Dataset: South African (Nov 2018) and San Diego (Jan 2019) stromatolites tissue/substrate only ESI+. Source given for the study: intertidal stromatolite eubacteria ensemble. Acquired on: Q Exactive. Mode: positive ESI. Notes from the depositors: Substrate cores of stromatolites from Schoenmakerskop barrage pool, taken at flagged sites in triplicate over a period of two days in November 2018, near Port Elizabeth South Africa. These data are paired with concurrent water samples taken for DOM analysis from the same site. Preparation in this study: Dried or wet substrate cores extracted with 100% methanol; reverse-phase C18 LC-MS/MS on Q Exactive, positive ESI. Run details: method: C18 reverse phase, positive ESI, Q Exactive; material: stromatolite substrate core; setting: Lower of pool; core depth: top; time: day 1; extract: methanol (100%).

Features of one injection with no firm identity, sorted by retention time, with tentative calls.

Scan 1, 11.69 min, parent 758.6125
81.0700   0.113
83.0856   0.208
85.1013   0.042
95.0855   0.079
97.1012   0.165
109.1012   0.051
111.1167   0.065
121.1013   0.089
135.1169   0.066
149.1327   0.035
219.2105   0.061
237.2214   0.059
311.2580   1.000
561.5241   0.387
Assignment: Formula candidates: C43H84NO9+ 0.61. Top candidate: [M+H]+ of C43H83NO9. If C43H84NO9+: peaks explained: 561.5241 C37H69O3+, 311.2580 C19H35O3+, 237.2214 C16H29O+, 219.2105 C16H27+, 135.1169 C10H15+, 121.1013 C9H13+, 111.1167 C8H15+, 109.1012 C8H13+, 97.1012 C7H13+, 95.0855 C7H11+, 85.1013 C6H13+, 83.0856 C6H11+, 81.0700 C6H9+.

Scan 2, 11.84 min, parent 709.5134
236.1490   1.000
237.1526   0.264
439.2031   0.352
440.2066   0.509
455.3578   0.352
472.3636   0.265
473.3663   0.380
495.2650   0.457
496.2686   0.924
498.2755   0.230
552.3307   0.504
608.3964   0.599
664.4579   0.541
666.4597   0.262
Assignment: No annotation.

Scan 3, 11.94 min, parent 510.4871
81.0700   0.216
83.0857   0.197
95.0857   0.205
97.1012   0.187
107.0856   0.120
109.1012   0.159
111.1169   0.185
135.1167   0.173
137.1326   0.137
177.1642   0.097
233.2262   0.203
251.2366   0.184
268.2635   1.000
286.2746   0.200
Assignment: Ion C32H64NO3+, likely [M+H]+ of C32H63NO3; structure open. Estimated probability 0.86.
Annotated peaks: 286.2746 = C17H36NO2+; 268.2635 = C17H34NO+; 251.2366 = C17H31O+; 233.2262 = C17H29+; 177.1642 = C13H21+; 137.1326 = C10H17+; 135.1167 = C10H15+; 111.1169 = C8H15+; 109.1012 = C8H13+; 107.0856 = C8H11+; 97.1012 = C7H13+; 95.0857 = C7H11+; 83.0857 = C6H11+; 81.0700 = C6H9+

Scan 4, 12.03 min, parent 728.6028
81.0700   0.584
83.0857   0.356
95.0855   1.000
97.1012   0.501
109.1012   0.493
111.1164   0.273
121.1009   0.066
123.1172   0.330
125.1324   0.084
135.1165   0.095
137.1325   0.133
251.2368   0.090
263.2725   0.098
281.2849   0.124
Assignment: Ion formula probably C42H82NO8+. Estimated probability 0.77.
Annotated peaks: 281.2849 = C19H37O+; 263.2725 = C19H35+; 251.2368 = C17H31O+; 137.1325 = C10H17+; 135.1165 = C10H15+; 125.1324 = C9H17+; 123.1172 = C9H15+; 121.1009 = C9H13+; 111.1164 = C8H15+; 109.1012 = C8H13+; 97.1012 = C7H13+; 95.0855 = C7H11+; 83.0857 = C6H11+; 81.0700 = C6H9+

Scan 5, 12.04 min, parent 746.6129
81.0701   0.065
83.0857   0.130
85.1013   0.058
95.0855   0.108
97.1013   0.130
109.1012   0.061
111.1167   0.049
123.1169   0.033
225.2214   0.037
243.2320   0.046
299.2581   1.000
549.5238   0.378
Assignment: Ion formula probably C42H84NO9+. Another ion of the same compound would help confirm this. Estimated probability 0.63.
Annotated peaks: 549.5238 = C36H69O3+ (loss of C6H15NO6); 299.2581 = C18H35O3+; 243.2320 = C15H31O2+; 111.1167 = C8H15+; 109.1012 = C8H13+; 97.1013 = C7H13+; 95.0855 = C7H11+; 85.1013 = C6H13+; 83.0857 = C6H11+; 81.0701 = C6H9+

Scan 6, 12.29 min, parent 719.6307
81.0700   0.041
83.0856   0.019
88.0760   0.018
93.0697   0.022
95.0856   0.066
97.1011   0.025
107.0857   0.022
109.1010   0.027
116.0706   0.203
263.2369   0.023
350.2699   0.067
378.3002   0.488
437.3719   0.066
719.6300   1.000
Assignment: Ion formula probably C44H83N2O5+. Estimated probability 0.52.
Annotated peaks: 719.6300 = precursor; 437.3719 = C26H49N2O3+; 378.3002 = C23H40NO3+; 350.2699 = C21H36NO3+; 263.2369 = C18H31O+; 116.0706 = C5H10NO2+; 109.1010 = C8H13+; 107.0857 = C8H11+; 97.1011 = C7H13+; 95.0856 = C7H11+; 93.0697 = C7H9+; 81.0700 = C6H9+

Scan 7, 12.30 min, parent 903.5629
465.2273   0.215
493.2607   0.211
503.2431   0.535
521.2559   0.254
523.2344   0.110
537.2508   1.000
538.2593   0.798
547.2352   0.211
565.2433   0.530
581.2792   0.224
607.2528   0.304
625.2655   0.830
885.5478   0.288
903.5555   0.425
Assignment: [M+H]+ of C55H74N4O7; a weak lead is C=Cc1c(C)c2cc3nc(c4c5nc(cc6[nH]c(cc1[nH]2)c(C)c6CC)C(C)=C5C(=O)OC4(O)C(=O)OC)C(CCC(=O)OCC=C(C)CCCC(C)CCCC(C)CCCC(C)C)C3C or something close to it. Estimated probability 0.61.
Chance of each structure for C55H74N4O7 [M+H]+: C=Cc1c(C)c2cc3nc(c4c5nc(cc6[nH]c(cc1[nH]2)c(C)c6CC)C(C)=C5C(=O)OC4(O)C(=O)OC)C(CCC(=O)OCC=C(C)CCCC(C)CCCC(C)CCCC(C)C)C3C (0.61); something else (0.39)
Annotated peaks: 903.5555 = precursor; 625.2655 = C35H37N4O7+; 607.2528 = C35H35N4O6+; 581.2792 = C36H39NO6+•; 565.2433 = C33H33N4O5+; 547.2352 = C33H31N4O4+; 538.2593 = C34H36NO5+; 537.2508 = C32H33N4O4+; 523.2344 = C31H31N4O4+; 521.2559 = C32H33N4O3+

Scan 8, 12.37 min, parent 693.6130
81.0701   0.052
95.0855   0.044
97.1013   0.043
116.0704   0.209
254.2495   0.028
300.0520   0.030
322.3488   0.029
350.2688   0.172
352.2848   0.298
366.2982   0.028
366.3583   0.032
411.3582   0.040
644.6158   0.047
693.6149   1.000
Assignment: Small ions: 116.0704 C5H10NO2+, 97.1013 C7H13+, 95.0855 C7H11+, 81.0701 C6H9+.

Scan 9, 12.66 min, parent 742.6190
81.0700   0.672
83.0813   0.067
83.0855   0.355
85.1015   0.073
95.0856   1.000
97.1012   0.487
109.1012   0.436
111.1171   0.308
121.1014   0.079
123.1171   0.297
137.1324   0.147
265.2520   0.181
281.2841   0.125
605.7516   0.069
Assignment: Ion formula probably C43H84NO8+.
Annotated peaks: 281.2841 = C19H37O+; 265.2520 = C18H33O+; 137.1324 = C10H17+; 123.1171 = C9H15+; 121.1014 = C9H13+; 111.1171 = C8H15+; 109.1012 = C8H13+; 97.1012 = C7H13+; 95.0856 = C7H11+; 85.1015 = C6H13+; 83.0855 = C6H11+; 81.0700 = C6H9+

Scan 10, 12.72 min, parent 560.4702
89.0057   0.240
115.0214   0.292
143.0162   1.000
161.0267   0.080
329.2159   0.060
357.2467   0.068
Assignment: [M+NH4]+ of C32H62O4S; a weak lead is dodecyl 3-(3-oxo-3-tetradecoxypropyl)sulfanylpropanoate, CCCCCCCCCCCCCCOC(=O)CCSCCC(=O)OCCCCCCCCCCCC or something close to it. Estimated probability 0.68.
Chance of each structure for C32H62O4S [M+NH4]+: dodecyl 3-(3-oxo-3-tetradecoxypropyl)sulfanylpropanoate, CCCCCCCCCCCCCCOC(=O)CCSCCC(=O)OCCCCCCCCCCCC (0.68); something else (0.32)
Annotated peaks: 161.0267 = C6H9O3S+; 143.0162 = C6H7O2S+; 115.0214 = C5H7OS+; 89.0057 = C3H5OS+
